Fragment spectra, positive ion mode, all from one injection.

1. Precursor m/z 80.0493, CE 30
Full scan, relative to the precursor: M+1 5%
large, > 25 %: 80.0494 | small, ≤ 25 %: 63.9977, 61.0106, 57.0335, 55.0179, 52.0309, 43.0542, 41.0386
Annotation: Ion formula probably C5H6N+. Observed at 4.2 min.

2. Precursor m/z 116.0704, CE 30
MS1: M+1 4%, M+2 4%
large, > 25 %: 116.0705 [precursor], 70.0651 [C4H8N+ loss of CH2O2]
Annotation: Likely formula C5H9NO2 ([M+H]+, ion C5H10NO2+). Class: Carboxylic acids and derivatives. Estimated probability 0.77. Observed at 4.3 min.
Ranked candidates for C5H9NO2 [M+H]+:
Proline, O=C(O)C1CCCN1 0.34
2-amino-3-methylbut-3-enoic acid, C=C(C)C(N)C(=O)O 0.03
none of these 0.63

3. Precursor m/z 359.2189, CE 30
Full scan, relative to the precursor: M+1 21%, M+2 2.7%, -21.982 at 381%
large, > 25 %: 359.2189 [precursor] | small, ≤ 25 %: 340.3491, 277.2168 [C18H29O2+ loss of C2H3NaO2], 133.1015 [C10H13+], 121.1014 [C9H13+], 107.0855 [C8H11+], 105.0696 [C8H9+], 95.0853 [C7H11+], 88.0756, 87.0441 [C4H7O2+], 83.0855 [C6H11+], 81.0698 [C6H9+]
Annotation: Ion formula probably C20H32NaO4+. Estimated probability 0.65. Observed at 4.3 min.

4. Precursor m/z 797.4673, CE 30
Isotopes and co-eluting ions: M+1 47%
large, > 25 %: 441.3724 [C30H49O2+], 423.3619 [C30H47O+], 203.1792 [C15H23+], 141.0181 [C6H5O4+] | small, ≤ 25 %: 599.3945 [C36H55O7+ loss of C6H14O7], 442.3763, 424.3654, 405.3513 [C30H45+], 217.1950 [C16H25+], 215.1791 [C16H23+], 201.1638 [C15H21+], 189.1640 [C14H21+], 177.1636 [C13H21+], 163.0600 [C6H11O5+], 145.0494 [C6H9O4+], 109.1011 [C8H13+], 95.0854 [C7H11+], 85.0283 [C4H5O2+]
Annotation: Tentatively Soyasaponin III, CC1(C)CC(O)C2(C)CCC3(C)C(=CCC4C5(C)CCC(OC6OC(C(=O)O)C(O)C(O)C6OC6OC(CO)C(O)C(O)C6O)C(C)(CO)C5CCC43C)C2C1 or a related isomer (C42H68O14, [M+H]+). Estimated probability 0.52. Observed at 4.3 min.
Ranked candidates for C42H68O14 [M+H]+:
Soyasaponin III, CC1(C)CC(O)C2(C)CCC3(C)C(=CCC4C5(C)CCC(OC6OC(C(=O)O)C(O)C(O)C6OC6OC(CO)C(O)C(O)C6O)C(C)(CO)C5CCC43C)C2C1 0.29
none of these 0.71

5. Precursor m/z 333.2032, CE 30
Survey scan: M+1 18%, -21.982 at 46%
large, > 25 %: 333.2031 [precursor] | small, ≤ 25 %: 317.0559, 315.1906, 314.2117, 291.1444, 273.1847 [C18H25O2+ loss of H5NaO2], 271.1306, 245.1518 [C14H22NaO2+ loss of C4H8O2], 225.1098 [C10H18NaO4+ loss of C8H12], 133.1009 [C10H13+], 111.0420 [C4H8NaO2+], 107.0859 [C8H11+], 105.0700 [C8H9+], 95.0854 [C7H11+], 91.0543 [C7H7+], 81.0699 [C6H9+], 60.0445, 57.0334 [C3H5O+]
Annotation: Composition C18H30NaO4+; not identified further. Another ion of the same compound would help confirm this. Estimated probability 0.98. Observed at 4.3 min.

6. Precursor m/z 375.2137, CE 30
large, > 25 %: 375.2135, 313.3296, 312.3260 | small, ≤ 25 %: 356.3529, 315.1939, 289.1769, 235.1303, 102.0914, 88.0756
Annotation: Ion formula probably C20H32NaO5+. A better scan would help confirm this. The spectrum may be mixed. Observed at 4.3 min.

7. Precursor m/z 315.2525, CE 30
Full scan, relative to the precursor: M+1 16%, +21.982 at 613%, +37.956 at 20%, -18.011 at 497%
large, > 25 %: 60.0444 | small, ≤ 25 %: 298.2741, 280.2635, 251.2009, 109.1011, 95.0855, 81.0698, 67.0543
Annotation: Ion formula probably C18H35O4+. Another ion of the same compound would help confirm this. Some main peaks are unassigned, so the spectrum may be mixed. Observed at 4.3 min.

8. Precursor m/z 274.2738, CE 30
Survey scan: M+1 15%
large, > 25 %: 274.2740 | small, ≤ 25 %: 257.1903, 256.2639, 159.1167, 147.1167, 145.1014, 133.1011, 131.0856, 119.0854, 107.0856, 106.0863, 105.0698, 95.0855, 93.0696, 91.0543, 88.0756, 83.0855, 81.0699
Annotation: Composition C16H36NO2+; not identified further. Observed at 4.3 min.

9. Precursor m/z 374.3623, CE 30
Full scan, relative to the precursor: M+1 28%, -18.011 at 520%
large, > 25 %: 374.3625 [precursor], 312.3261 [C20H42NO+ loss of C2H6O2] | small, ≤ 25 %: 356.3524 [C22H46NO2+ loss of H2O], 329.1710, 313.3295, 235.1302, 102.0911 [C5H12NO+], 88.0756 [C4H10NO+]
Annotation: Tentatively 2-[hexadecyl-[2-(2-hydroxyethoxy)ethyl]amino]ethanol, CCCCCCCCCCCCCCCCN(CCO)CCOCCO or a related isomer (C22H47NO3, [M+H]+). Estimated probability 0.60. Observed at 4.3 min.
Ranked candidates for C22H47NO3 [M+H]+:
2-[hexadecyl-[2-(2-hydroxyethoxy)ethyl]amino]ethanol, CCCCCCCCCCCCCCCCN(CCO)CCOCCO 0.60
none of these 0.40

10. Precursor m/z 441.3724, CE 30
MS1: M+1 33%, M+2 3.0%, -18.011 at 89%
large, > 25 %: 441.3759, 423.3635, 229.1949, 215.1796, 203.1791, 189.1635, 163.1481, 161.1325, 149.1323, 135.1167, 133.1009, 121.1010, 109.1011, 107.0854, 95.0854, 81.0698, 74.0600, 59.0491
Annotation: Losses from the precursor: H2O to 423.3635. Small ions: 163.1481 C12H19+, 161.1325 C12H17+, 149.1323 C11H17+, 135.1167 C10H15+, 133.1009 C10H13+, 121.1010 C9H13+, 109.1011 C8H13+, 107.0854 C8H11+, 95.0854 C7H11+, 81.0698 C6H9+, 74.0600 C3H8NO+, 59.0491 C3H7O+. No formula scored well. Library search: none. Observed at 4.3 min.

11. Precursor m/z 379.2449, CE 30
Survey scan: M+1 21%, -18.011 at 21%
large, > 25 %: 379.2451 [precursor] | small, ≤ 25 %: 319.2237 [C18H32NaO3+ loss of C2H4O2], 105.0700 [C8H9+]
Annotation: Ion formula probably C20H36NaO5+. A better scan would help confirm this. Estimated probability 0.90. Observed at 4.3 min.

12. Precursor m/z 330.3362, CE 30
large, > 25 %: 330.3366 [precursor] | small, ≤ 25 %: 316.0575, 315.0495, 312.3259 [C20H42NO+ loss of H2O], 295.2268, 277.2165, 270.0533, 155.1062, 109.1011 [C8H13+], 106.0862, 102.0916, 88.0758, 81.0698 [C6H9+], 70.0650, 67.0543 [C5H7+], 57.0698 [C4H9+]
Annotation: Composition C20H44NO2+; not identified further. Estimated probability 0.98. The spectrum may be mixed. Observed at 4.3 min.

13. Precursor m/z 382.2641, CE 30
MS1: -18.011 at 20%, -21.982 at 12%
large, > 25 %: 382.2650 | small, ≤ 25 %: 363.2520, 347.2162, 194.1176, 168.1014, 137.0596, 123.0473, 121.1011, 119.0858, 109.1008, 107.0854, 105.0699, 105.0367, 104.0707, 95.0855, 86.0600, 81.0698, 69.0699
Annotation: Small ions: 121.1011 C9H13+, 119.0858 C9H11+, 109.1008 C8H13+, 107.0854 C8H11+, 105.0699 C8H9+, 104.0707 C4H10NO2+, 95.0855 C7H11+, 86.0600 C4H8NO+, 81.0698 C6H9+, 69.0699 C5H9+. No formula scored well. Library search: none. Observed at 4.3 min.

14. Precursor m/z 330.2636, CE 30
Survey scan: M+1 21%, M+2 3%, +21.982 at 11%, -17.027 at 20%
large, > 25 %: 316.0576, 315.0502, 312.3265, 155.1063 [C9H15O2+ loss of C9H21NO2], 106.0862, 88.0757, 70.0651 | small, ≤ 25 %: 295.2264 [C18H31O3+ loss of H2O + NH3], 277.2159 [C18H29O2+ loss of 2 H2O + NH3], 270.0520, 109.1013 [C8H13+], 81.0699 [C6H9+], 71.0855 [C5H11+], 67.0544 [C5H7+], 57.0698 [C4H9+]
Annotation: Ion formula probably C18H36NO4+. Estimated probability 0.70. Observed at 4.3 min.

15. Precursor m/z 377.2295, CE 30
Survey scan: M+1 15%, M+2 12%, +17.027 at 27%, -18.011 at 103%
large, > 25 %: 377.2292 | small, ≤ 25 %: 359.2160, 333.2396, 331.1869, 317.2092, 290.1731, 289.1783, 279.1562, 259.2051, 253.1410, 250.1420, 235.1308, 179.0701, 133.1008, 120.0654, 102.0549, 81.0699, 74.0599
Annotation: Losses from the precursor: CO2 to 333.2396, C2H6O to 331.1869, C2H4O2 to 317.2092. Small ions: 133.1008 C10H13+, 120.0654 C4H10NO3+, 102.0549 C4H8NO2+, 81.0699 C6H9+, 74.0599 C3H8NO+. No formula scored well. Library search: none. Observed at 4.4 min.

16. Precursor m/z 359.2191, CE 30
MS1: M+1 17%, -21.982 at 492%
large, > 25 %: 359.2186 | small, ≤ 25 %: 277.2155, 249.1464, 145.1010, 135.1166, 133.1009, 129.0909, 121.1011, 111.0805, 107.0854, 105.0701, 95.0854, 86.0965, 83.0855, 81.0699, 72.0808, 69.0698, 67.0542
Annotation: Small ions: 145.1010 C11H13+, 135.1166 C10H15+, 133.1009 C10H13+, 129.0909 C7H13O2+, 121.1011 C9H13+, 111.0805 C7H11O+, 107.0854 C8H11+, 105.0701 C8H9+, 95.0854 C7H11+, 86.0965 C5H12N+, 83.0855 C6H11+, 81.0699 C6H9+, 72.0808 C4H10N+, 69.0698 C5H9+, 67.0542 C5H7+. Often a marker: 86.0965 (leucine or isoleucine immonium); isomers are possible. No formula scored well. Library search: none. Observed at 4.4 min.

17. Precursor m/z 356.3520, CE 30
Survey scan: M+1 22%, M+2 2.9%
large, > 25 %: 356.3521 [precursor] | small, ≤ 25 %: 338.3417 [C22H44NO+ loss of H2O], 293.2086, 275.2006, 107.0846 [C8H11+], 106.0862 [C4H12NO2+], 105.0699 [C8H9+], 102.0915 [C5H12NO+], 97.1011 [C7H13+], 88.0756 [C4H10NO+], 83.0855 [C6H11+], 70.0650 [C4H8N+], 69.0698 [C5H9+], 55.0543 [C4H7+]
Annotation: Tentatively n-oleyldiethanolamine, CCCCCCCCC=CCCCCCCCCN(CCO)CCO or a related isomer (C22H45NO2, [M+H]+). Estimated probability 0.70. Observed at 4.4 min.
Ranked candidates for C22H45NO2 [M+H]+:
n-oleyldiethanolamine, CCCCCCCCC=CCCCCCCCCN(CCO)CCO 0.70
none of these 0.30

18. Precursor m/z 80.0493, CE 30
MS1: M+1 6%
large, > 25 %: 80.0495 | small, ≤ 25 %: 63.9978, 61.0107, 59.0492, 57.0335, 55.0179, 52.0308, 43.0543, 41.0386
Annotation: Ion formula probably C5H6N+. Observed at 4.4 min.

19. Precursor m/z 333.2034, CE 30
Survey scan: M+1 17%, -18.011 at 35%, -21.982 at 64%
large, > 25 %: 333.2035 [precursor] | small, ≤ 25 %: 315.1906, 291.1451, 286.1797, 259.2066 [C18H27O+ loss of H3NaO3], 147.1177 [C11H15+ loss of C7H15NaO4], 121.1011 [C9H13+], 95.0855 [C7H11+], 93.0698 [C7H9+], 91.0542 [C7H7+], 81.0698 [C6H9+], 76.0394
Annotation: Composition C18H30NaO4+; not identified further. Another ion of the same compound would help confirm this. Estimated probability 0.98. Observed at 4.4 min.

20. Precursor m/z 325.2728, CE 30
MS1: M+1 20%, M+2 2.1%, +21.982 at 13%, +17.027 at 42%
large, > 25 %: 325.2722 [precursor], 279.2311 [C18H31O2+ loss of C2H6O], 109.1011 [C8H13+], 95.0854 [C7H11+], 81.0698 [C6H9+], 67.0542 [C5H7+] | small, ≤ 25 %: 261.2211 [C18H29O+ loss of C2H8O2], 149.1324 [C11H17+ loss of C9H20O3], 135.1168 [C10H15+ loss of C10H22O3], 133.1011 [C10H13+ loss of C10H24O3], 123.1168 [C9H15+], 121.1011 [C9H13+], 113.0961 [C7H13O+], 107.0854 [C8H11+], 99.0805 [C6H11O+], 93.0698 [C7H9+], 69.0699 [C5H9+], 62.0600
Annotation: Likely formula C20H36O3 ([M+H]+, ion C20H37O3+). Class: Fatty Acyls. Estimated probability 0.84. Observed at 4.4 min.

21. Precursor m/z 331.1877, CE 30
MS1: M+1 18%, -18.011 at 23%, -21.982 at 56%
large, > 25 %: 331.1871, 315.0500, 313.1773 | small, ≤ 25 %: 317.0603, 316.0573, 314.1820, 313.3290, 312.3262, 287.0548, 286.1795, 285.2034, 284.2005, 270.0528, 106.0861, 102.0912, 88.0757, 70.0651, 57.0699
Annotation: Composition C18H28NaO4+; not identified further. A better scan would help confirm this. Observed at 4.4 min.

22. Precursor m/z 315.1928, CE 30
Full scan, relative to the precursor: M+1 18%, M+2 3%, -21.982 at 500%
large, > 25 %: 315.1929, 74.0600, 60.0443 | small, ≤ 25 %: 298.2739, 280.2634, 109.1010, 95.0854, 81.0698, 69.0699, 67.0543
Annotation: Composition C18H28NaO3+; not identified further. Another ion of the same compound would help confirm this. Some main peaks are unassigned, so the spectrum may be mixed. Observed at 4.4 min.

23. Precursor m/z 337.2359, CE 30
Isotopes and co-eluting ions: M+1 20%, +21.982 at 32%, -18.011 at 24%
large, > 25 %: 321.2447, 320.2615, 293.2108 [C18H29O3+ loss of C2H4O], 275.2006 [C18H27O2+ loss of C2H6O2], 214.1440, 125.0961 [C8H13O+], 121.1011 [C9H13+], 113.0596 [C6H9O2+], 109.1013 [C8H13+], 107.0854 [C8H11+], 97.1011 [C7H13+], 95.0854 [C7H11+], 93.0697 [C7H9+], 81.0699 [C6H9+], 67.0542 [C5H7+], 62.0600, 57.0335 [C3H5O+] | small, ≤ 25 %: 322.2763
Annotation: Ion formula probably C20H33O4+. Estimated probability 0.76. Observed at 4.4 min.

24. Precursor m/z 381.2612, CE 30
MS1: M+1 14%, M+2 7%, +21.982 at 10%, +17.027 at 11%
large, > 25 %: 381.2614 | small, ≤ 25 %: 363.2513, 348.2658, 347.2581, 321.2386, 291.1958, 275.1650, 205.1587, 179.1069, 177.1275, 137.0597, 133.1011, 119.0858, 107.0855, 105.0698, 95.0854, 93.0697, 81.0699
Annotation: Losses from the precursor: H2O to 363.2513. Small ions: 133.1011 C10H13+, 119.0858 C9H11+, 107.0855 C8H11+, 105.0698 C8H9+, 95.0854 C7H11+, 93.0697 C7H9+, 81.0699 C6H9+. No formula scored well. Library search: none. Observed at 4.4 min.

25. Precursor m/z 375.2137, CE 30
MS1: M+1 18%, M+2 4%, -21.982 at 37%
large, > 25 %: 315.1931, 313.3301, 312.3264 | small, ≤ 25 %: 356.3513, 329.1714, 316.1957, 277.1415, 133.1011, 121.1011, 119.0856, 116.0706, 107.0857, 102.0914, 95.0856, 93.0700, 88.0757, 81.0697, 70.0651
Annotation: Losses from the precursor: C2H6O to 329.1714, C2H4O2 to 315.1931. Small ions: 133.1011 C10H13+, 121.1011 C9H13+, 119.0856 C9H11+, 116.0706 C5H10NO2+, 107.0857 C8H11+, 102.0914 C5H12NO+, 95.0856 C7H11+, 93.0700 C7H9+, 88.0757 C4H10NO+, 81.0697 C6H9+, 70.0651 C4H8N+. No formula scored well. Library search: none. Observed at 4.4 min.

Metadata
Species: Medicago sativa (alfalfa silage)
Mass spectrometer: Thermo Orbitrap Exploris 120
Sample metadata: treatment: no inoculation (water spray control); method: positive mode; material: alfalfa silage; sample source: CK Silage; chromatography: Reversed phase; Phenomenex Kinetex HILIC (50 x 2.1 mm, 2.6 μm); factor: No inoculation
Study: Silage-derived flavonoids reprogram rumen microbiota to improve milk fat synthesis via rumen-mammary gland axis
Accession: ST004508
